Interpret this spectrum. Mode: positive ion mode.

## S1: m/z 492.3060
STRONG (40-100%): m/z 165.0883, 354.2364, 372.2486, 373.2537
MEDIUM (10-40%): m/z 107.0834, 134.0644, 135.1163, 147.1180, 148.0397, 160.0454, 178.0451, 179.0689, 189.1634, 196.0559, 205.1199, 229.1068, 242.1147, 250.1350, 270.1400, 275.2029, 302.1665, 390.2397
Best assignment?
Ranked ion formulas (unconfirmed): C26H42N3O6+ 0.15. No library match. Observed at 8.9 min.

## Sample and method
Species: Homo sapiens
Acquired on: maXis
Study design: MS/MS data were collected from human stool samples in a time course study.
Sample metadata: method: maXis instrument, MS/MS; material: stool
Dataset: Human Stool Study from Human Stool
